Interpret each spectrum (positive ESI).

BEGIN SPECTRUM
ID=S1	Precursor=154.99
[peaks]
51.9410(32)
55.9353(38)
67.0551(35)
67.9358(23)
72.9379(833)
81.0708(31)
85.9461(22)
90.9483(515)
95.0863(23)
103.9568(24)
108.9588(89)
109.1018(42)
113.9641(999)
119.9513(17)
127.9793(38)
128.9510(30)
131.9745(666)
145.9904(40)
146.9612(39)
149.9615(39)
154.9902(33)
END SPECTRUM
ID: Likely inorganic or metal-containing ion. Confidence 0.80. RT = 228 s

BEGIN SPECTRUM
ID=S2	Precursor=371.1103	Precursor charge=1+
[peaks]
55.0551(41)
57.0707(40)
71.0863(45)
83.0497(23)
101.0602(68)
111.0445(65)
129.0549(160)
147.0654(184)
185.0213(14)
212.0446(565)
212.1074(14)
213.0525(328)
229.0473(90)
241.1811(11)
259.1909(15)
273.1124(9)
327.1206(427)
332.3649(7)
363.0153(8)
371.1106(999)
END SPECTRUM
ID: Low-mass fragments fit 147.0654 C6H11O4+, 129.0549 C6H9O3+, 111.0445 C6H7O2+, 101.0602 C5H9O2+. No formula scored well. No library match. RT = 229 s

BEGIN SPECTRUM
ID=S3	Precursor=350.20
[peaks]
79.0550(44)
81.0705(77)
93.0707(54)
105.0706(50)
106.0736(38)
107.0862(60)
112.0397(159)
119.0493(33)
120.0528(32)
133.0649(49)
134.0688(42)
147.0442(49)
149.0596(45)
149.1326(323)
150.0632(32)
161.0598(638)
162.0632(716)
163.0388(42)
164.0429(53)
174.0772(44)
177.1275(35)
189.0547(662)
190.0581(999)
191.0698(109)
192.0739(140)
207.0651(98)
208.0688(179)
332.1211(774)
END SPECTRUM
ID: Low-mass fragments fit 149.1326 C11H17+, 112.0397 C5H6NO2+, 107.0862 C8H11+, 81.0705 C6H9+. No formula scored well. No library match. RT = 229 s

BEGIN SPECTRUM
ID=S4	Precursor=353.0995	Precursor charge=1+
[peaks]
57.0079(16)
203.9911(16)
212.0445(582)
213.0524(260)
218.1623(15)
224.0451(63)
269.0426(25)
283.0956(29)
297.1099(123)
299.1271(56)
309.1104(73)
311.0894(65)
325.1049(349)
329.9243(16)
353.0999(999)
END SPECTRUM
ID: No formula scored well. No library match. RT = 229 s

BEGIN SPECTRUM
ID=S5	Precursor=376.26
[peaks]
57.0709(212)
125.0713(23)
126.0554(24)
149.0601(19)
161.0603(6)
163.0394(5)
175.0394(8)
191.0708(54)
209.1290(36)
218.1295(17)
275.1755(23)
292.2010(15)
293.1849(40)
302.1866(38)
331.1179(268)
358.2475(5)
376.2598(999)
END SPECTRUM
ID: Low-mass fragments fit 126.0554 C6H8NO2+, 125.0713 C6H9N2O+. No formula scored well. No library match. RT = 230 s

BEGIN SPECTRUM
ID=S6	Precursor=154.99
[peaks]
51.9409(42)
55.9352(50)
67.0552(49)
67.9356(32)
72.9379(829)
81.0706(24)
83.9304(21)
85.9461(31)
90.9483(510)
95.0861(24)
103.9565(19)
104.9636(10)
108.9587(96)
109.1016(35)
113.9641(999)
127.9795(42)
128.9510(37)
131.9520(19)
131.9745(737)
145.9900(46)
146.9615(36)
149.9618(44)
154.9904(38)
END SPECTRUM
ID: Likely inorganic or metal-containing ion. Confidence 0.80. RT = 230 s

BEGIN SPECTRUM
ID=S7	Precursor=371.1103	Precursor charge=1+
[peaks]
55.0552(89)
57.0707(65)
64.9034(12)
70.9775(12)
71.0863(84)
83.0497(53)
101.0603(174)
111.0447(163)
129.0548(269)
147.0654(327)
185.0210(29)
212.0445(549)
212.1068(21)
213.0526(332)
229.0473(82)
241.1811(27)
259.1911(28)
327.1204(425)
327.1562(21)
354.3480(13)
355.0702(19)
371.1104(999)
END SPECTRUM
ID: Low-mass fragments fit 147.0654 C6H11O4+, 129.0548 C6H9O3+, 111.0447 C6H7O2+, 101.0603 C5H9O2+, 83.0497 C5H7O+. No formula scored well. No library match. RT = 231 s

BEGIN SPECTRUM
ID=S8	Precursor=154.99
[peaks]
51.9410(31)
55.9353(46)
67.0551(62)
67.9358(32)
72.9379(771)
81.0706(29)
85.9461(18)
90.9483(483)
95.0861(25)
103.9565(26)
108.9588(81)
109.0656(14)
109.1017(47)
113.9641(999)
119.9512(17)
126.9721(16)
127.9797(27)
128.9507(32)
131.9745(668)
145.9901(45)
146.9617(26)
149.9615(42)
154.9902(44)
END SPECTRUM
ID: Likely inorganic or metal-containing ion. Confidence 0.80. RT = 232 s

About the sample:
Organism: Nigrospora oryzae
Acquired on: Q Exactive Plus
Preparation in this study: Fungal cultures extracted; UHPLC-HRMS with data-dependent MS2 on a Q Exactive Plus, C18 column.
Method: UHPLC-HRMS ddMS2 C18 Q Exactive Plus
Title: environmental fungi dataset 01
Tags: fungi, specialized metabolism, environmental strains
